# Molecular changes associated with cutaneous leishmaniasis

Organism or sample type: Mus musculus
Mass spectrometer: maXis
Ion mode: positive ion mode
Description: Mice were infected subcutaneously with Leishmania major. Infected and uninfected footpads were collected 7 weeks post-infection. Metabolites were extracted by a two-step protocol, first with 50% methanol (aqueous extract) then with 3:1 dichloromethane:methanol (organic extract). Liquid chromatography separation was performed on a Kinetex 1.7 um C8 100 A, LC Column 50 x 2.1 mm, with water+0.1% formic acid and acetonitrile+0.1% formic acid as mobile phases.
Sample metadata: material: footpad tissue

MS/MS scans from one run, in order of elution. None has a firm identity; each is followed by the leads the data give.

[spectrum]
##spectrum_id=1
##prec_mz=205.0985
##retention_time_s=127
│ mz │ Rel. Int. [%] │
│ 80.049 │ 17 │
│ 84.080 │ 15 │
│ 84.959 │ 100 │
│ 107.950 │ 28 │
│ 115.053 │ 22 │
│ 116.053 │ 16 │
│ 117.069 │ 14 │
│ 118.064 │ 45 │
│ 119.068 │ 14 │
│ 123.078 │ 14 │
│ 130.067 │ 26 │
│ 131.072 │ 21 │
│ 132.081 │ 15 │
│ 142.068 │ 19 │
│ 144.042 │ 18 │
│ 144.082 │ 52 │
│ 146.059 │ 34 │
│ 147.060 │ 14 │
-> Ion C11H13N2O2+, likely [M+H]+ of C11H12N2O2; structure open. Much of the strong signal is not assigned to this ion.

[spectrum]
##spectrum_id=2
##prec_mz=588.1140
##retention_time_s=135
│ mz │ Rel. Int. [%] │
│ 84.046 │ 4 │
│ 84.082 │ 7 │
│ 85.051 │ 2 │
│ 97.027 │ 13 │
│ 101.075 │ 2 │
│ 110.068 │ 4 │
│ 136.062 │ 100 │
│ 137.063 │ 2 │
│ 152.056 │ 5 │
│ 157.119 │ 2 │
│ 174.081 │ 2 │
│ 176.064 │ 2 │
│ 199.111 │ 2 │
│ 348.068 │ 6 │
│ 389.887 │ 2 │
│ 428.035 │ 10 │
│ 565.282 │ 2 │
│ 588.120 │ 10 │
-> Tentatively CCOC1OC(COP(=O)(O)OP(=O)(O)OCC2OC(n3cnc4c(N)ncnc43)C(O)C2O)C(O)C1O or a related isomer (C17H27N5O14P2, [M+H]+). Class: Purine nucleotides. (p = 0.65).
Ranked candidates for C17H27N5O14P2 [M+H]+: CCOC1OC(COP(=O)(O)OP(=O)(O)OCC2OC(n3cnc4c(N)ncnc43)C(O)C2O)C(O)C1O 65%; other 35%
Fragment ions: 84.082 = C5H10N+; 84.046 = C4H6NO+

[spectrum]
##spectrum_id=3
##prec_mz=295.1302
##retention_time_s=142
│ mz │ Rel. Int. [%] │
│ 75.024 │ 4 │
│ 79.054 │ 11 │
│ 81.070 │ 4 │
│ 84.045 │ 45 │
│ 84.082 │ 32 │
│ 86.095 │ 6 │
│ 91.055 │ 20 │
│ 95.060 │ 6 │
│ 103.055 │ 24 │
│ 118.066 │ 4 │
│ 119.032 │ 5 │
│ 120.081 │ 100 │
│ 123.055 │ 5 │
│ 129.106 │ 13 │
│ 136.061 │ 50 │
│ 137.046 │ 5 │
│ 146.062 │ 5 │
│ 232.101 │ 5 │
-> [M+H]+ of C14H18N2O5; best candidate, uncertain: Glutamylphenylalanine, NC(CCC(=O)NC(Cc1ccccc1)C(=O)O)C(=O)O. Class: Carboxylic acids and derivatives. (p = 0.61).
Ranked candidates for C14H18N2O5 [M+H]+: Glutamylphenylalanine, NC(CCC(=O)NC(Cc1ccccc1)C(=O)O)C(=O)O 61%; other 39%
Fragment ions: 146.062 = C9H8NO+ loss of C5H11NO4; 137.046 = C4H9O5+ loss of C10H10N2; 136.061 = C4H10NO4+ loss of C10H9NO; 123.055 = C6H7N2O+ loss of C8H12O4; 120.081 = C8H10N+ loss of C6H9NO5; 118.066 = C8H8N+ loss of C6H11NO5; 103.055 = C8H7+ loss of C6H12N2O5; 95.060 = C5H7N2+; 91.055 = C7H7+; 86.095 = C5H12N+; 84.082 = C5H10N+; 84.045 = C4H6NO+; 81.070 = C6H9+; 79.054 = C6H7+

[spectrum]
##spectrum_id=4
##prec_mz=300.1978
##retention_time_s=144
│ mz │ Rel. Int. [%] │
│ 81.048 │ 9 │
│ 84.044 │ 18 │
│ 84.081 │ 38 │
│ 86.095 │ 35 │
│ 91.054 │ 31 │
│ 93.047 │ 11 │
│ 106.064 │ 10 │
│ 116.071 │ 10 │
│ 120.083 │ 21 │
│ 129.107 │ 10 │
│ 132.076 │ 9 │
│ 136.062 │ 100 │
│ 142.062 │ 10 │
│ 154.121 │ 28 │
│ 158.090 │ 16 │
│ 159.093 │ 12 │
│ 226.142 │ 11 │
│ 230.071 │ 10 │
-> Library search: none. No formula scored well. Small ions: 116.071 C5H10NO2+, 86.095 C5H12N+, 84.081 C5H10N+. Possible markers: 86.095 (leucine or isoleucine immonium), 84.081 (lysine or pipecolate immonium).

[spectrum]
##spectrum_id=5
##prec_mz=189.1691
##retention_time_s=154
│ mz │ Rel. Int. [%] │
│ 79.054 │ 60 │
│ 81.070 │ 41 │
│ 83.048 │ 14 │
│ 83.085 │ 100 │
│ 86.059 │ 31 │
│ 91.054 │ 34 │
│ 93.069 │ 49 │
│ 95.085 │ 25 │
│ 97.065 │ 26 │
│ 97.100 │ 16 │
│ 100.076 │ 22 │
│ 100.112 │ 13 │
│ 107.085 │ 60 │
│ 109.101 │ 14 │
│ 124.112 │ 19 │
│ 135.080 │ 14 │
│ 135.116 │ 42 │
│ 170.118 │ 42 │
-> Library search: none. Ranked ion formulas (unconfirmed): C8H21N4O+, score 0.29. Small ions: 100.112 C6H14N+, 86.059 C4H8NO+.

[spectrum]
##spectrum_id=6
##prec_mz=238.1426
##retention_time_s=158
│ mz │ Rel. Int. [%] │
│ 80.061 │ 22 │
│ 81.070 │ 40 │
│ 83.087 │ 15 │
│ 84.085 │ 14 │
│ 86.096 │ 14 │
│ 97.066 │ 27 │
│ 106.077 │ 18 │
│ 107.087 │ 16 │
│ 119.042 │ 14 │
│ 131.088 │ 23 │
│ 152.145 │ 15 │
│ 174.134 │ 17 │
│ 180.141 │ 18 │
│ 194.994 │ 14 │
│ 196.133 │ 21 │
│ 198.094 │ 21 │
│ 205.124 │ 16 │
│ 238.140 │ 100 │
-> Ion C11H21NNaO3+, likely [M+Na]+ of C11H21NO3; structure open. Another ion of the same compound would help confirm this. (p = 0.89).
Fragment ions: 238.140 = precursor; 152.145 = C10H18N+ loss of CH3NaO3; 131.088 = C10H11+ loss of CH10NNaO3; 107.087 = C8H11+ loss of C3H10NNaO3; 97.066 = C6H9O+ loss of C5H12NNaO2; 86.096 = C5H12N+ loss of C6H9NaO3; 83.087 = C6H11+ loss of C5H10NNaO3; 81.070 = C6H9+ loss of C5H12NNaO3

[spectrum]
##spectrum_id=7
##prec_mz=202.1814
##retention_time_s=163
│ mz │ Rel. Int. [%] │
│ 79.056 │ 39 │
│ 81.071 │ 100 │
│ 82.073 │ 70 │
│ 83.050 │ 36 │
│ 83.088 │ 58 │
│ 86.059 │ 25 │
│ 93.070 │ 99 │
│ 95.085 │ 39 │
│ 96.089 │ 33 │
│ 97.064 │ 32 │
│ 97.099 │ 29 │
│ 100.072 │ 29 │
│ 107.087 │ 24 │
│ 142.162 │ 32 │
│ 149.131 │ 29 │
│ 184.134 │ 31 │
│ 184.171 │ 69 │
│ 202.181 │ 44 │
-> Tentative composition C11H24NO2+. (p = 0.84).
Ranked candidates for C11H23NO2 [M+H]+: 3-hydroxyundecanamide, CCCCCCCCC(O)CC(N)=O 20%; 4-hydroxyundecanamide, CCCCCCCC(O)CCC(N)=O 5%; 5-hydroxyundecanamide, CCCCCCC(O)CCCC(N)=O 5%; other 70%
Fragment ions: 202.181 = precursor; 184.171 = C11H22NO+ loss of H2O; 107.087 = C8H11+ loss of C3H13NO2; 97.099 = C7H13+ loss of C4H11NO2; 97.064 = C6H9O+ loss of C5H15NO; 95.085 = C7H11+ loss of C4H13NO2; 93.070 = C7H9+ loss of C4H15NO2; 86.059 = C4H8NO+ loss of C7H16O; 83.050 = C5H7O+ loss of C6H17NO; 81.071 = C6H9+ loss of C5H15NO2; 79.056 = C6H7+ loss of C5H17NO2

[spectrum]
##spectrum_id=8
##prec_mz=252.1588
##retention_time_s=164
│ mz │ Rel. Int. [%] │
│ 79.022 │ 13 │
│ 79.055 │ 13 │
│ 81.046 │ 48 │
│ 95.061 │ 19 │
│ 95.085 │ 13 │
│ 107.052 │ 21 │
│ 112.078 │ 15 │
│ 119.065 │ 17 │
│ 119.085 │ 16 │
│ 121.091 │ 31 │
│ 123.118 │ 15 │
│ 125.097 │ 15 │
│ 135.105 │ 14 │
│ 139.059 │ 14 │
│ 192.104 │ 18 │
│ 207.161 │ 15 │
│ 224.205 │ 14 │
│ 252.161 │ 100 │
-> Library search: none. No formula scored well. Mass differences fit C5H7NO3 to 123.118. Small ions: 123.118 C9H15+, 79.055 C6H7+.

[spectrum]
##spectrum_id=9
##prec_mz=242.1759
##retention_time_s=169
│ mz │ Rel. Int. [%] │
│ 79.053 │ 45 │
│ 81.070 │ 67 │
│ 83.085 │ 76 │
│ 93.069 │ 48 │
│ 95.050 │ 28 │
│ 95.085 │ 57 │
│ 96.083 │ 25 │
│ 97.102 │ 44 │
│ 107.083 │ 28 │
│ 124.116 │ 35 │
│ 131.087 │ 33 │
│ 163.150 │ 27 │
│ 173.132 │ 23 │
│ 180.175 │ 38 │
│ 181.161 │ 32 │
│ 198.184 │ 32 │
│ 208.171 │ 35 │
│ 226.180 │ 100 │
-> Composition C13H24NO3+; not identified further. (p = 0.99).
Ranked candidates for C13H25NO4 [M+H-H2O]+: 13-(hydroxyamino)-13-oxotridecanoic acid, O=C(O)CCCCCCCCCCCC(=O)NO 17%; other 83%
Fragment ions: 198.184 = C12H24NO+ loss of CO2; 181.161 = C12H21O+ loss of CH3NO2; 180.175 = C12H22N+ loss of CH2O3; 163.150 = C12H19+ loss of CH5NO3; 131.087 = C10H11+ loss of C3H13NO3; 97.102 = C7H13+ loss of C6H11NO3; 95.085 = C7H11+ loss of C6H13NO3; 95.050 = C6H7O+ loss of C7H17NO2; 93.069 = C7H9+ loss of C6H15NO3; 83.085 = C6H11+ loss of C7H13NO3; 81.070 = C6H9+ loss of C7H15NO3; 79.053 = C6H7+ loss of C7H17NO3

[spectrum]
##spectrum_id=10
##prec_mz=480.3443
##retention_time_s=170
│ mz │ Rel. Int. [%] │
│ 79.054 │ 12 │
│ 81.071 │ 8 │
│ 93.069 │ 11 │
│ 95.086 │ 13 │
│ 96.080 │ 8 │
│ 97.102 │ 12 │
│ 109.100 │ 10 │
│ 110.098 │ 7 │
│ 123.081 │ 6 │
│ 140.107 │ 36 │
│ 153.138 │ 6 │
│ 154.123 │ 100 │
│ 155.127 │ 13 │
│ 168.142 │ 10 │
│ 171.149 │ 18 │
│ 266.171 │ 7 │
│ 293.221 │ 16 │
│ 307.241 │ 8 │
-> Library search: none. Ranked ion formulas (unconfirmed): C26H46N3O5+, score 0.13. Small ions: 110.098 C7H12N+, 97.102 C7H13+, 81.071 C6H9+.

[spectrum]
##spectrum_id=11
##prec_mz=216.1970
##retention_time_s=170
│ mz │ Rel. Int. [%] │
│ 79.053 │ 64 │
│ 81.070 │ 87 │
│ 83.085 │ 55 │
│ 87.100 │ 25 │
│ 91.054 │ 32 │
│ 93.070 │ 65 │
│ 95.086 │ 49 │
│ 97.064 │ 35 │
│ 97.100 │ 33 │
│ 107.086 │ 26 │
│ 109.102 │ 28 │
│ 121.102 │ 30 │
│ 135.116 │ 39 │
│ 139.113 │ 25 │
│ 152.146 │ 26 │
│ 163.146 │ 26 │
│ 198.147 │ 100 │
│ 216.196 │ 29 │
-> Tentative composition C12H26NO2+. (p = 0.87).
Fragment ions: 216.196 = precursor; 139.113 = C9H15O+ loss of C3H11NO; 135.116 = C10H15+ loss of C2H11NO2; 121.102 = C9H13+ loss of C3H13NO2; 109.102 = C8H13+ loss of C4H13NO2; 107.086 = C8H11+ loss of C4H15NO2; 97.100 = C7H13+ loss of C5H13NO2; 97.064 = C6H9O+ loss of C6H17NO; 95.086 = C7H11+ loss of C5H15NO2; 93.070 = C7H9+ loss of C5H17NO2; 91.054 = C7H7+ loss of C5H19NO2; 83.085 = C6H11+ loss of C6H15NO2; 81.070 = C6H9+ loss of C6H17NO2; 79.053 = C6H7+ loss of C6H19NO2

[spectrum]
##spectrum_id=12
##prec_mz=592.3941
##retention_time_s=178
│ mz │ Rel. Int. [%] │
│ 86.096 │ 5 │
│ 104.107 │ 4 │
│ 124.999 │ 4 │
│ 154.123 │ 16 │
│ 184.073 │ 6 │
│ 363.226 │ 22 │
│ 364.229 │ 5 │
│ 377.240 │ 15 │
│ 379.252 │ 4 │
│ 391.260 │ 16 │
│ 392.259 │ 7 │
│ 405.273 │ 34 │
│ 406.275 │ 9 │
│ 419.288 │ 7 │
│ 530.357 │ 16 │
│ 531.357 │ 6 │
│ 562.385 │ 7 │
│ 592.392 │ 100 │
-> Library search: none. No formula scored well. Mass differences fit CH2O to 562.385. Small ions: 104.107 C5H14NO+, 86.096 C5H12N+.

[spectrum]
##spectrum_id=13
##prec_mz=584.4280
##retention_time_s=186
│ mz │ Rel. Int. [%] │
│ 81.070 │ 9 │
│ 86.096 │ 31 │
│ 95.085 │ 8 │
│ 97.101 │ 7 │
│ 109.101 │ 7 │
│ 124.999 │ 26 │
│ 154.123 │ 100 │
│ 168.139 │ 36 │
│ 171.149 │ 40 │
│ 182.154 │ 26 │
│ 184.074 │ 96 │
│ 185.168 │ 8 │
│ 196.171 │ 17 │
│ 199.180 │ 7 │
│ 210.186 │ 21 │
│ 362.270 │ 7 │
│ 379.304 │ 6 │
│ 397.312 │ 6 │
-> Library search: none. No formula scored well. Small ions: 97.101 C7H13+, 86.096 C5H12N+.

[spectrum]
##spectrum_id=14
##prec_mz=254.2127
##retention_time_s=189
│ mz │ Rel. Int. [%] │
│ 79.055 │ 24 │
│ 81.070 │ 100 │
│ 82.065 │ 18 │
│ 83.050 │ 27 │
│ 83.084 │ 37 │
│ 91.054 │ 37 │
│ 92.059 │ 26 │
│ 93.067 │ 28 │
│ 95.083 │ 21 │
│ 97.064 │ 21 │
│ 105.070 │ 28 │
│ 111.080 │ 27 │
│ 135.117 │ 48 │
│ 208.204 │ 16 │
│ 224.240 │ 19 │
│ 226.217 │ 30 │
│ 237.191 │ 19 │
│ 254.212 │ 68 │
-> Tentative composition C15H28NO2+. (p = 0.83).
Fragment ions: 254.212 = precursor; 226.217 = C14H28NO+ loss of CO; 208.204 = C14H26N+ loss of CH2O2; 135.117 = C10H15+ loss of C5H13NO2; 111.080 = C7H11O+ loss of C8H17NO; 105.070 = C8H9+ loss of C7H19NO2; 97.064 = C6H9O+ loss of C9H19NO; 91.054 = C7H7+ loss of C8H21NO2; 83.084 = C6H11+ loss of C9H17NO2; 83.050 = C5H7O+ loss of C10H21NO; 82.065 = C5H8N+ loss of C10H20O2; 81.070 = C6H9+ loss of C9H19NO2; 79.055 = C6H7+ loss of C9H21NO2

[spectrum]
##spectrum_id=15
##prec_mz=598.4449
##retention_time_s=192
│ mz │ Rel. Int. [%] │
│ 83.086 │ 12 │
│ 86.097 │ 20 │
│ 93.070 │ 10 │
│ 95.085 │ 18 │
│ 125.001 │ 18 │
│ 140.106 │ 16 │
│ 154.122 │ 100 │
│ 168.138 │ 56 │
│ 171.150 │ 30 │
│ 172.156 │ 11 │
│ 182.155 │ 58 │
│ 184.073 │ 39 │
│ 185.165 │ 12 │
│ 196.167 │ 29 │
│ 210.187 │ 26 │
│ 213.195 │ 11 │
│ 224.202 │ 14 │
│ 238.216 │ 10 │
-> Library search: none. No formula scored well. Small ions: 86.097 C5H12N+, 83.086 C6H11+.

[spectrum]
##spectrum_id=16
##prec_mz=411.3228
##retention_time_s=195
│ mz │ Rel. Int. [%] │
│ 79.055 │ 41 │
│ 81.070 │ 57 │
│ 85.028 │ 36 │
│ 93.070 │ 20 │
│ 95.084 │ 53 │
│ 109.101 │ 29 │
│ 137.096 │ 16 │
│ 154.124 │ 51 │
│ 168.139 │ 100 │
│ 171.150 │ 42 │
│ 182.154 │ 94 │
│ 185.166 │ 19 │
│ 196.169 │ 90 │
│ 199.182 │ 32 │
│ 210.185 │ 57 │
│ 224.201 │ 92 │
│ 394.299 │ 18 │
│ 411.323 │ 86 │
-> Tentative composition C23H43N2O4+. Another ion of the same compound would help confirm this. (p = 0.67).
Fragment ions: 411.323 = precursor; 394.299 = C23H40NO4+ loss of NH3; 224.201 = C14H26NO+ loss of C9H17NO3; 210.185 = C13H24NO+; 199.182 = C11H23N2O+; 196.169 = C12H22NO+; 185.166 = C10H21N2O+; 182.154 = C11H20NO+; 171.150 = C9H19N2O+; 168.139 = C10H18NO+; 154.124 = C9H16NO+; 137.096 = C9H13O+; 109.101 = C8H13+; 95.084 = C7H11+; 93.070 = C7H9+; 85.028 = C4H5O2+; 81.070 = C6H9+; 79.055 = C6H7+

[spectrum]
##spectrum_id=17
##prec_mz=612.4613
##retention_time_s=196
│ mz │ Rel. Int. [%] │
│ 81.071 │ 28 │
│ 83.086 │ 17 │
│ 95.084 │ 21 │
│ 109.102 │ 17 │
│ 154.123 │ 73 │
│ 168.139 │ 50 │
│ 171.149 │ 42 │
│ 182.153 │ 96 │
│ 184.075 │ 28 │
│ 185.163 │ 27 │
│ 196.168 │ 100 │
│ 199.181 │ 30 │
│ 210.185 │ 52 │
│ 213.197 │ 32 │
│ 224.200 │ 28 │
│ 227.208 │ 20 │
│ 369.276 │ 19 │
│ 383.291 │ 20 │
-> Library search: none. No formula scored well. Small ions: 109.102 C8H13+, 83.086 C6H11+, 81.071 C6H9+.

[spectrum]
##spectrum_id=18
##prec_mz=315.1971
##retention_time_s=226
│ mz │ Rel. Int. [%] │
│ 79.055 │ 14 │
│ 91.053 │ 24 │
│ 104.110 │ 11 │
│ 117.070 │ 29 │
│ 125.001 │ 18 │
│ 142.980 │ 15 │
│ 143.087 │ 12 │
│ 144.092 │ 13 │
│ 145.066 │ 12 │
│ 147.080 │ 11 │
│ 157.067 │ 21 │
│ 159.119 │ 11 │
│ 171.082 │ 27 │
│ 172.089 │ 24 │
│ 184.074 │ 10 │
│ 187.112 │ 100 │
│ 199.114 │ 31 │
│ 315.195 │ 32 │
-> Tentatively CC(C)c1ccc2c(c1)C(=O)CC1C(C)(C(=O)O)CCCC21C or a related isomer (C20H26O3, [M+H]+). (p = 0.58).
Ranked candidates for C20H26O3 [M+H]+: CC(C)c1ccc2c(c1)C(=O)CC1C(C)(C(=O)O)CCCC21C 43%; other 57%
Fragment ions: 315.195 = precursor; 199.114 = C14H15O+ loss of C6H12O2; 187.112 = C13H15O+ loss of C7H12O2; 171.082 = C12H11O+ loss of C8H16O2; 159.119 = C12H15+ loss of C8H12O3; 147.080 = C10H11O+ loss of C10H16O2; 145.066 = C10H9O+ loss of C10H18O2; 143.087 = C11H11+ loss of C9H16O3; 117.070 = C9H9+ loss of C11H18O3; 91.053 = C7H7+; 79.055 = C6H7+

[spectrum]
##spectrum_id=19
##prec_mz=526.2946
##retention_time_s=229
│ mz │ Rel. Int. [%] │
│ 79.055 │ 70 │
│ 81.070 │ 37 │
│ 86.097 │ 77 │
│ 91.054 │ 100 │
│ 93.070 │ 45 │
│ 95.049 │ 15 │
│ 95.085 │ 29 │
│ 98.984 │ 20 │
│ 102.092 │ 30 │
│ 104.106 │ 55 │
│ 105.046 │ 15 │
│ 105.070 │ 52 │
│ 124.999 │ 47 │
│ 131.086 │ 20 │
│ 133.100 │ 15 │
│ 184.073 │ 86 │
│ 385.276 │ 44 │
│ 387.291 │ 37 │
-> Tentative composition C27H45NO7P+. (p = 0.52).
Fragment ions: 387.291 = C25H39O3+ loss of C2H6NO4P; 385.276 = C25H37O3+ loss of C2H8NO4P; 184.073 = C5H15NO4P+; 133.100 = C10H13+; 131.086 = C10H11+; 124.999 = C2H6O4P+; 105.070 = C8H9+; 104.106 = C5H14NO+; 102.092 = C5H12NO+; 98.984 = H4O4P+; 95.085 = C7H11+; 95.049 = C6H7O+; 93.070 = C7H9+; 91.054 = C7H7+; 86.097 = C5H12N+; 81.070 = C6H9+; 79.055 = C6H7+

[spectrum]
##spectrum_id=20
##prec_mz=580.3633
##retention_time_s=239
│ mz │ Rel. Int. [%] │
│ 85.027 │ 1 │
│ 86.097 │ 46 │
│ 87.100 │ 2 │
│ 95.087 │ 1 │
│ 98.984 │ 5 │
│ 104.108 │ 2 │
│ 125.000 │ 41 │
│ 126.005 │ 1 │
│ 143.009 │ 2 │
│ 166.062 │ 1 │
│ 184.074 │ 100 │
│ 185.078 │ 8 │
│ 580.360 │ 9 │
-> Ion C28H55NO9P+, likely [M+H]+ of C28H54NO9P; structure open. Class: Glycerophospholipids. (p = 0.93).
Fragment ions: 580.360 = precursor; 125.000 = C2H6O4P+; 98.984 = H4O4P+; 86.097 = C5H12N+

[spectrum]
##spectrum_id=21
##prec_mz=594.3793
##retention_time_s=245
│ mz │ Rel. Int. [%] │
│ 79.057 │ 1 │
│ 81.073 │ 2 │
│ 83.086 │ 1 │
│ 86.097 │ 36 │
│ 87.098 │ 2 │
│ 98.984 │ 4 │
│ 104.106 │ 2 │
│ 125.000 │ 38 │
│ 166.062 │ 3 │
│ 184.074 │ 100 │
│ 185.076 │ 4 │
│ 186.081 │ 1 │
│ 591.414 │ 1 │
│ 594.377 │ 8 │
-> Likely the lipid PC 21:1;O (C29H57NO9P, [M]+). This scan alone may not settle the call. (p = 0.72).
Fragment ions: 594.377 = precursor; 184.074 = C5H15NO4P+; 125.000 = C2H6O4P+; 98.984 = H4O4P+; 86.097 = C5H12N+

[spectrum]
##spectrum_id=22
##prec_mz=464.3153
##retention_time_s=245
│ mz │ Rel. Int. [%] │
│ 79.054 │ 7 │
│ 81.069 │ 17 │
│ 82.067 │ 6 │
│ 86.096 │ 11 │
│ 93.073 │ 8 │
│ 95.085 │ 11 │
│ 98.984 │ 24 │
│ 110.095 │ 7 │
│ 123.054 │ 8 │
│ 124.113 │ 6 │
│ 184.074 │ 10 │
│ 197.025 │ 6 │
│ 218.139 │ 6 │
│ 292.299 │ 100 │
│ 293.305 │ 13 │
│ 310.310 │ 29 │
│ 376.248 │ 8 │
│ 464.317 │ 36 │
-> Likely the lipid LPE O-18:2 (C23H46NO6P, [M+H]+). (p = 0.82).
Fragment ions: 464.317 = precursor; 310.310 = C20H40NO+ loss of C3H7O5P; 292.299 = C20H38N+ loss of C3H9O6P; 184.074 = C5H15NO4P+; 124.113 = C8H14N+; 110.095 = C7H12N+; 98.984 = H4O4P+; 95.085 = C7H11+; 86.096 = C5H12N+; 82.067 = C5H8N+; 81.069 = C6H9+; 79.054 = C6H7+

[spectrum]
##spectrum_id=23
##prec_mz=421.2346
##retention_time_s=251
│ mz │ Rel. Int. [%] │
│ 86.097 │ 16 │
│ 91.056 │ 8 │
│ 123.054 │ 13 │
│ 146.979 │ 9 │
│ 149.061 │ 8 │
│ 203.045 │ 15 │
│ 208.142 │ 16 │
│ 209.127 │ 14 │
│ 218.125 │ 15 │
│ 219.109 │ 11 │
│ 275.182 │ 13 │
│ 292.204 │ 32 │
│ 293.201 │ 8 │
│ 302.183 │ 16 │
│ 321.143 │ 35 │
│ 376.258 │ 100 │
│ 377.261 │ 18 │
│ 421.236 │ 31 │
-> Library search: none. No formula scored well. Small ions: 86.097 C5H12N+.

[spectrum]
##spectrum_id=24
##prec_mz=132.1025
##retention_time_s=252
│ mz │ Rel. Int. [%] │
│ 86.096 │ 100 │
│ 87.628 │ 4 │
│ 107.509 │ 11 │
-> Ion C6H14NO2+, likely [M+H]+ of C6H13NO2; structure open. Class: Carboxylic acids and derivatives. This scan alone may not settle the call. (p = 0.92).
Ranked candidates for C6H13NO2 [M+H]+: Isoleucine, CCC(C)C(N)C(=O)O 30%; Leucine, CC(C)CC(N)C(=O)O 5%; other 65%
Fragment ions: 86.096 = C5H12N+ loss of CH2O2

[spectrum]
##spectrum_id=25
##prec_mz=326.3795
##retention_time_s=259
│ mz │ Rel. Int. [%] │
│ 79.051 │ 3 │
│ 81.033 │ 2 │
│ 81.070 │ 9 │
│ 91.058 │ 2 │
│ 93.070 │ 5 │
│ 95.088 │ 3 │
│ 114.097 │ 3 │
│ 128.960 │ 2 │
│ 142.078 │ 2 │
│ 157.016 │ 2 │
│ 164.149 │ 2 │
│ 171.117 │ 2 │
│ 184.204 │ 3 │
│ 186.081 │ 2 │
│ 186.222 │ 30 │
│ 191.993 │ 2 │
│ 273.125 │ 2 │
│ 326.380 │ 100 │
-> Tentatively Didecyl-dimethylammonium, CCCCCCCCCC[N+](C)(C)CCCCCCCCCC or a related isomer (C22H48N, [M]+). Class: Organonitrogen compounds. (p = 0.61).
Ranked candidates for C22H48N [M]+: Didecyl-dimethylammonium, CCCCCCCCCC[N+](C)(C)CCCCCCCCCC 61%; other 39%
Fragment ions: 326.380 = precursor; 186.222 = C12H28N+ loss of C10H20; 184.204 = C12H26N+ loss of C10H22
